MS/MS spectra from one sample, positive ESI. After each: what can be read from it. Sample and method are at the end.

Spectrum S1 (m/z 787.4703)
- VS [> 70 %]: 235.1689 [C15H23O2+] 442.2398
- S [30–70 %]: 141.0659 [C6H9N2O2+] 161.0919 [C6H13N2O3+]
- M [10–30 %]: 69.0705 [C5H9+] 70.0655 [C4H8N+] 85.0765 [C4H9N2+] 113.0711 [C5H9N2O+] 129.0659 [C5H9N2O2+] 165.0910 [C10H13O2+] 225.1344 302.2473 [C20H32NO+] 303.3384 346.2369 [C19H30N4O2+•]
ID: Best ion formula, uncertain: C39H63N8O9+. Another ion of the same compound would help confirm this. (p = 0.72). Retention 5.4 min.

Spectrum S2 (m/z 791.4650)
- VS [> 70 %]: 139.1228 [C8H15N2+]
- S [30–70 %]: 70.0657 [C4H8N+] 85.0765 [C4H9N2+] 428.2247
- M [10–30 %]: 113.0711 [C5H9N2O+] 129.0659 [C5H9N2O2+] 141.0657 [C6H9N2O2+] 147.0762 [C5H11N2O3+] 179.1178 [C10H15N2O+] 225.1345 235.1690 [C15H23O2+] 364.2478 [C21H34NO4+] 442.2400 [C17H36N3O10+] 448.3162
ID: Best ion formula, uncertain: C38H63N8O10+. (p = 0.68). Retention 5.4 min.

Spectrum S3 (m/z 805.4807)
- VS [> 70 %]: 139.1228 [C8H15N2+]
- S [30–70 %]: 85.0764 [C4H9N2+] 161.0919 [C6H13N2O3+] 442.2400 [C17H36N3O10+]
- M [10–30 %]: 70.0657 [C4H8N+] 90.0553 [C3H8NO2+] 129.0658 [C5H9N2O2+] 141.0657 [C6H9N2O2+] 179.1180 [C10H15N2O+] 235.1688 [C15H23O2+] 364.2484 [C21H34NO4+] 448.3152 476.3118 [C26H42N3O5+] 787.4741 [C39H63N8O9+ loss of H2O]
ID: Ion C39H65N8O10+, likely [M+H]+ of C39H64N8O10; structure open. (p = 0.75). Retention 5.4 min.

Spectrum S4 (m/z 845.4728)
- VS [> 70 %]: 601.2700 [C25H38N8NaO8+]
- S [30–70 %]: 827.4626 [C39H64N8NaO10+ loss of H2O] 845.4723 [C39H66N8NaO11+ (precursor)]
- M [10–30 %]: 335.1319 406.1677 530.2319 [C21H37N3NaO11+]
- W [≤ 10 %]: 218.9680 352.1605 413.1903 447.1957 459.1976 464.2224 575.2978 603.2874 [C25H40N8NaO8+]
ID: Best ion formula, uncertain: C39H66N8NaO11+. (p = 0.56). Retention 5.5 min.
Chance of each structure for C39H66N8O11 [M+Na]+: CCC(C)CC1CCC(O)(C(C)(O)C(=O)NC2C(=O)N3NCCCC3C(=O)N3NCCCC3C(=O)NCC(=O)N(C)CC(=O)N(C)CC(=O)OC2C(C)C)OC1CC: 0.18 | other: 0.82

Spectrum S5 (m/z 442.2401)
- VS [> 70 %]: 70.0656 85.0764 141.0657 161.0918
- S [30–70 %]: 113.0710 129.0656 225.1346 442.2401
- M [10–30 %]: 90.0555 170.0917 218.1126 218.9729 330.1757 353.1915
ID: Small ions: 141.0657 C6H9N2O2+, 129.0656 C5H9N2O2+, 113.0710 C5H9N2O+, 90.0555 C3H8NO2+, 85.0764 C4H9N2+, 70.0656 C4H8N+. Possible markers: 70.0656 (proline immonium). Retention 5.5 min.

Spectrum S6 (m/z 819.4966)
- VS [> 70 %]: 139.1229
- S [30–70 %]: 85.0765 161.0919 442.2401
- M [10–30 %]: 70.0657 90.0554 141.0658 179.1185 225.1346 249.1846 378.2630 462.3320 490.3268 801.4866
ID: Neutral losses: H2O to 801.4866. Small ions: 161.0919 C6H13N2O3+, 141.0658 C6H9N2O2+, 139.1229 C8H15N2+, 90.0554 C3H8NO2+, 85.0765 C4H9N2+, 70.0657 C4H8N+. Possible markers: 70.0657 (proline immonium). Retention 5.7 min.

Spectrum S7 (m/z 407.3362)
- VS [> 70 %]: 74.0969 89.0601
- S [30–70 %]: 57.0705 [C4H9+] 71.0861 [C5H11+]
- M [10–30 %]: 75.1002 85.1016 [C6H13+] 133.0859 239.2480
- W [≤ 10 %]: 69.0704 73.0653 [C4H9O+] 101.8547 107.0705 218.1545 375.0883
ID: [M+H]+ of C22H46O6; probably Laureth-5, CCCCCCCCCCCCOCCOCCOCCOCCOCCO or a near isomer. Likely class: Organooxygen compounds. (p = 0.85). Retention 5.7 min.
Chance of each structure for C22H46O6 [M+H]+: Laureth-5, CCCCCCCCCCCCOCCOCCOCCOCCOCCO: 0.85 | other: 0.15

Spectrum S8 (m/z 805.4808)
- VS [> 70 %]: 139.1228 [C8H15N2+]
- S [30–70 %]: 85.0765 [C4H9N2+] 161.0920 [C6H13N2O3+] 442.2402
- M [10–30 %]: 70.0657 [C4H8N+] 90.0553 [C3H8NO2+] 129.0657 [C5H9N2O2+] 141.0658 [C6H9N2O2+] 179.1181 [C10H15N2O+] 235.1690 [C15H23O2+] 364.2477 448.3159 476.3108 787.4711 [C39H63N8O9+ loss of H2O]
ID: Ion C39H65N8O10+, likely [M+H]+ of C39H64N8O10; structure open. (p = 0.75). Retention 5.8 min.

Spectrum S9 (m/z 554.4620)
- VS [> 70 %]: 89.0601
- S [30–70 %]: 57.0705 [C4H9+] 71.0861 [C5H11+] 133.0859
- M [10–30 %]: 85.1016 [C6H13+] 177.1120
- W [≤ 10 %]: 73.0653 [C4H9O+] 74.0967 87.0443 [C4H7O2+] 90.0634 219.0092 327.1994 429.3184 474.3478
ID: [M+NH4]+ of C29H60O8; a weak lead is CCCCCCCCCCCCCCCOCCOCCOCCOCCOCCOCCOCCO or something close to it. Likely class: Organooxygen compounds. (p = 0.63). Retention 5.9 min.
Chance of each structure for C29H60O8 [M+NH4]+: CCCCCCCCCCCCCCCOCCOCCOCCOCCOCCOCCOCCO: 0.63 | other: 0.37

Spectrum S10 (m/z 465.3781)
- VS [> 70 %]: 385.2917
- S [30–70 %]: 89.0601
- M [10–30 %]: 57.0705 [C4H9+] 71.0861 [C5H11+] 85.1016 [C6H13+] 133.0859
- W [≤ 10 %]: 177.1118
ID: Ion C25H53O7+, likely [M+H]+ of C25H52O7; structure open. (p = 0.86). Retention 5.9 min.
Chance of each structure for C25H52O7 [M+H]+: CCCCCCCCCCCCCOCCOCCOCCOCCOCCOCCO: 0.34 | CCCCCCCCCCCCOCC(C)OCCOCCOCCOCCOCCO (in silico): 0.03 | CCCCCCCCCCCCOCCCOCCOCCOCCOCCOCCO (in silico): 0.03 | other: 0.60

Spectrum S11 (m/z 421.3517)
- VS [> 70 %]: 341.2656
- S [30–70 %]: 89.0601
- M [10–30 %]: 57.0705 [C4H9+] 71.0861 [C5H11+] 85.1016 [C6H13+] 133.0859
- W [≤ 10 %]: 177.1120
ID: Ion C23H49O6+, likely [M+H]+ of C23H48O6; structure open. Likely class: Organooxygen compounds. (p = 0.97). Retention 5.9 min.
Chance of each structure for C23H48O6 [M+H]+: 2-[2-[2-[2-(2-tridecoxyethoxy)ethoxy]ethoxy]ethoxy]ethanol, CCCCCCCCCCCCCOCCOCCOCCOCCOCCO: 0.30 | CC(C)CCCCCCCCCCOCCOCCOCCOCCOCCO: 0.05 | other: 0.65

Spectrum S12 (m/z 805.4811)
- VS [> 70 %]: 139.1228 [C8H15N2+]
- S [30–70 %]: 85.0764 [C4H9N2+] 161.0919 [C6H13N2O3+] 442.2401 [C17H36N3O10+]
- M [10–30 %]: 70.0657 [C4H8N+] 141.0658 [C6H9N2O2+] 179.1180 [C10H15N2O+] 225.1346 [C10H17N4O2+] 235.1688 [C15H23O2+] 364.2471 448.3161 476.3120 [C26H42N3O5+] 487.2310 [C23H31N6O6+] 787.4685
ID: Ion C39H65N8O10+, likely [M+H]+ of C39H64N8O10; structure open. (p = 0.75). Retention 5.9 min.

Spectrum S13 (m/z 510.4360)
- VS [> 70 %]: 89.0601
- S [30–70 %]: 57.0705 [C4H9+] 71.0861 [C5H11+] 133.0860
- M [10–30 %]: 85.1014 [C6H13+] 177.1124 219.0146 430.3182
- W [≤ 10 %]: 57.0341 [C3H5O+] 74.0968 113.1329 [C8H17+] 119.0706 [C5H11O3+] 269.1598 [C11H25O7+] 385.2922
ID: [M+NH4]+ of C27H56O7; a weak lead is CCCCCCCCCCCCCCCOCCOCCOCCOCCOCCOCCO or something close to it. (p = 0.52). Retention 6.1 min.

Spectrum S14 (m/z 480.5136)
- VS [> 70 %]: 480.5129 [C32H66NO+ (precursor)]
- M [10–30 %]: 74.0969 [C4H12N+] 256.2631 [C16H34NO+]
- W [≤ 10 %]: 57.0705 [C4H9+] 58.0738 69.0703 [C5H9+] 71.0861 [C5H11+] 74.0606 [C3H8NO+] 75.1002 85.1015 [C6H13+] 88.0761 [C4H10NO+] 102.0916 [C5H12NO+] 228.2317 [C14H30NO+] 284.2945 [C18H38NO+]
ID: Best ion formula, uncertain: C32H66NO+. The call may need more than this one scan. (p = 0.58). Retention 6.2 min.

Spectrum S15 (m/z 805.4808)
- VS [> 70 %]: 139.1228 [C8H15N2+]
- S [30–70 %]: 85.0764 [C4H9N2+] 161.0921 [C6H13N2O3+] 442.2414
- M [10–30 %]: 70.0657 [C4H8N+] 90.0552 [C3H8NO2+] 113.0713 [C5H9N2O+] 141.0655 [C6H9N2O2+] 179.1175 [C10H15N2O+] 235.1682 [C13H21N3O+•] 303.3347 364.2477 448.3146 787.4617
ID: Ion C39H65N8O10+, likely [M+H]+ of C39H64N8O10; structure open. (p = 0.74). Retention 6.4 min.

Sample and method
Source: Streptomyces sp.
MS platform: Q Exactive HF
Sample metadata: method: high mass range acquisition
Project: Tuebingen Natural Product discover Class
Tags: Natural compounds, Streptomyces
